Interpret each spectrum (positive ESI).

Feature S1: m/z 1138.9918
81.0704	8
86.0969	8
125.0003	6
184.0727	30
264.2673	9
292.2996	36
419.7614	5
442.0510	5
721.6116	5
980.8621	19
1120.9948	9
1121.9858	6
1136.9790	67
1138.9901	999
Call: Small ions: 86.0969 C5H12N+, 81.0704 C6H9+. Retention 281 s.

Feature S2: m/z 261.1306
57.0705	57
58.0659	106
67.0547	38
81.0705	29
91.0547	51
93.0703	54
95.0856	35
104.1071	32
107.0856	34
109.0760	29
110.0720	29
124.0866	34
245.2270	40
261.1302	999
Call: Small ions: 109.0760 C6H9N2+, 107.0856 C8H11+, 104.1071 C5H14NO+, 95.0856 C7H11+, 93.0703 C7H9+, 91.0547 C7H7+, 81.0705 C6H9+, 67.0547 C5H7+. Retention 281 s.

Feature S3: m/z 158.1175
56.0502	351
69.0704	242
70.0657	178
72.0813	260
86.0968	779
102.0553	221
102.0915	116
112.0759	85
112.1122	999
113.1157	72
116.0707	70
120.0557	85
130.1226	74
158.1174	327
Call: C8H16NO2+; most likely C8H15NO2 as [M+H]+. No structure assigned. Retention 282 s.
Assigned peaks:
  158.1174: precursor
  130.1226: C7H16NO+ loss of CO
  116.0707: C5H10NO2+ loss of C3H6
  112.1122: C7H14N+ loss of CH2O2
  112.0759: C6H10NO+ loss of C2H6O
  102.0915: C5H12NO+ loss of C3H4O
  102.0553: C4H8NO2+ loss of C4H8
  86.0968: C5H12N+ loss of C3H4O2
  72.0813: C4H10N+ loss of C4H6O2
  70.0657: C4H8N+ loss of C4H8O2
  69.0704: C5H9+ loss of C3H7NO2
  56.0502: C3H6N+ loss of C5H10O2
Chance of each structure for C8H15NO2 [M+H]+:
  0.13 2-(ethenylamino)-4-methylpentanoic acid, C=CNC(CC(C)C)C(=O)O
  0.04 2-methyl-4-(2-methylpropyl)-1,3-oxazolidin-5-one, CC(C)CC1NC(C)OC1=O
  0.83 not listed

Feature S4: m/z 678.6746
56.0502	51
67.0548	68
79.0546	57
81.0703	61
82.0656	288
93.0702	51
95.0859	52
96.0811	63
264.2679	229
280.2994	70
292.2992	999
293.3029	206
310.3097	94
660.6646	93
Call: The ion is C44H88NO3+. Retention 283 s.

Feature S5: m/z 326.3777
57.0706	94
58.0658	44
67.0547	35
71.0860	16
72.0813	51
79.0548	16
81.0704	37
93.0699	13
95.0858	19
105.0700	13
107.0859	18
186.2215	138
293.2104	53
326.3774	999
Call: [M]+ of C22H48N; probably Didecyl-dimethylammonium, CCCCCCCCCC[N+](C)(C)CCCCCCCCCC or a near isomer. Retention 283 s.
Assigned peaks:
  326.3774: precursor
  186.2215: C12H28N+ loss of C10H20
  72.0813: C4H10N+
  71.0860: C5H11+
  58.0658: C3H8N+
  57.0706: C4H9+
Chance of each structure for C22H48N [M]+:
  0.89 Didecyl-dimethylammonium, CCCCCCCCCC[N+](C)(C)CCCCCCCCCC
  0.11 not listed

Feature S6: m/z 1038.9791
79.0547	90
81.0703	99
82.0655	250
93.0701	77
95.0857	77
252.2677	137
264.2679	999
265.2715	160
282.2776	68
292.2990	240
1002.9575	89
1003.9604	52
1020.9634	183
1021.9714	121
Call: Tentative composition C68H128NO5+. Retention 284 s.

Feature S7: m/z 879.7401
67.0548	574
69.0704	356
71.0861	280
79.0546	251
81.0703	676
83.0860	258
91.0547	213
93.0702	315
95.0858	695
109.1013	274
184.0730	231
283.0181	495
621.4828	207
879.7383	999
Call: Small ions: 109.1013 C8H13+, 95.0858 C7H11+, 93.0702 C7H9+, 91.0547 C7H7+, 83.0860 C6H11+, 81.0703 C6H9+, 79.0546 C6H7+, 71.0861 C5H11+, 69.0704 C5H9+, 67.0548 C5H7+. Retention 290 s.

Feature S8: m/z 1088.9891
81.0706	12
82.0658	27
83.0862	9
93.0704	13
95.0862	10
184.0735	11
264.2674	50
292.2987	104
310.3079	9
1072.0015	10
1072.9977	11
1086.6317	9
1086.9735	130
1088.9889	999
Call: The ion is C70H131NNaO5+. This ion alone may not settle the call. Retention 290 s.
Assigned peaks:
  1088.9889: precursor
  292.2987: C18H39NNa+
  264.2674: C16H35NNa+
  184.0735: C10H11NNaO+
  95.0862: C7H11+
  93.0704: C7H9+
  83.0862: C6H11+
  82.0658: C5H8N+
  81.0706: C6H9+

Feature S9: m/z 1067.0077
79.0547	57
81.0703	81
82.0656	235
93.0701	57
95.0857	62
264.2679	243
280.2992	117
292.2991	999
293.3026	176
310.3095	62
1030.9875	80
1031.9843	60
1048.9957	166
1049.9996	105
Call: The ion is C70H132NO5+. Retention 292 s.

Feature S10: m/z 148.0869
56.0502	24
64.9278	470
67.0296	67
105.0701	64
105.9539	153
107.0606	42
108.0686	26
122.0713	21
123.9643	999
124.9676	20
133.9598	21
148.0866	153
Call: Tentative composition C8H10N3+. Much of the strong signal is not assigned to this ion. Retention 293 s.

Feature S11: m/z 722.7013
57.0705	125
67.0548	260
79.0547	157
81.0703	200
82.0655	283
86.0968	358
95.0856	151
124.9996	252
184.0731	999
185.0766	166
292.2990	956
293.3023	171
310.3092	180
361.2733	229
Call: Small ions: 95.0856 C7H11+, 86.0968 C5H12N+, 82.0655 C5H8N+, 81.0703 C6H9+, 79.0547 C6H7+, 67.0548 C5H7+, 57.0705 C4H9+. Retention 295 s.

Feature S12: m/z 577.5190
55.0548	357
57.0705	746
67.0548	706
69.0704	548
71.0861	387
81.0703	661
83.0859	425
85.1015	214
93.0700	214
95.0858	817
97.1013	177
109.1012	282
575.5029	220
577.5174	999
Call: Tentative composition C37H69O4+. Retention 298 s.
Assigned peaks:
  577.5174: precursor
  109.1012: C8H13+
  97.1013: C7H13+
  95.0858: C7H11+
  93.0700: C7H9+
  85.1015: C6H13+
  83.0859: C6H11+
  81.0703: C6H9+
  71.0861: C5H11+
  69.0704: C5H9+
  67.0548: C5H7+
  57.0705: C4H9+
  55.0548: C4H7+

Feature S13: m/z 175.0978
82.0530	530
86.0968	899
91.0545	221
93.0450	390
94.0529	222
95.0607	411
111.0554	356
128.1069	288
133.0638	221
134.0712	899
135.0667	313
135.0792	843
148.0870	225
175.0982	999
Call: The ion is C9H11N4+. Retention 299 s.
Assigned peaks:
  175.0982: precursor
  148.0870: C8H10N3+ loss of HCN
  135.0792: C7H9N3+•
  135.0667: C6H7N4+ loss of C3H4
  134.0712: C7H8N3+ loss of C2H3N
  133.0638: C7H7N3+•
  95.0607: C5H7N2+ loss of C4H4N2
  94.0529: C5H6N2+•
  93.0450: C5H5N2+ loss of C4H6N2
  91.0545: C7H7+ loss of C2H4N4

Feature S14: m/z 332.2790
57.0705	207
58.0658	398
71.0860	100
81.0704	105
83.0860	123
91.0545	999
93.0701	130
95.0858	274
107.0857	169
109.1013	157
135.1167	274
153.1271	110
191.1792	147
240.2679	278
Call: Tentative composition C18H38NO4+. The call may need more than this one scan. Retention 299 s.
Assigned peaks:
  153.1271: C10H17O+ loss of C8H21NO3
  135.1167: C10H15+ loss of C8H23NO4
  109.1013: C8H13+
  107.0857: C8H11+
  95.0858: C7H11+
  93.0701: C7H9+
  91.0545: C7H7+
  83.0860: C6H11+
  81.0704: C6H9+
  71.0860: C5H11+
  57.0705: C4H9+

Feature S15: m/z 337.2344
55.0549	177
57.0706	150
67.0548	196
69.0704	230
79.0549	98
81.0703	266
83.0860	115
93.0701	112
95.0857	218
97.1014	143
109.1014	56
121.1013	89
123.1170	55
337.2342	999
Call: Tentative composition C18H34NaO4+. Retention 302 s.
Assigned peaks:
  337.2342: precursor
  123.1170: C9H15+
  121.1013: C9H13+
  109.1014: C8H13+
  97.1014: C7H13+
  95.0857: C7H11+
  93.0701: C7H9+
  83.0860: C6H11+
  81.0703: C6H9+
  79.0549: C6H7+
  69.0704: C5H9+
  67.0548: C5H7+
  57.0706: C4H9+
  55.0549: C4H7+

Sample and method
Mass spectrometer: Q Exactive Plus
Run type: pooled QC
Method: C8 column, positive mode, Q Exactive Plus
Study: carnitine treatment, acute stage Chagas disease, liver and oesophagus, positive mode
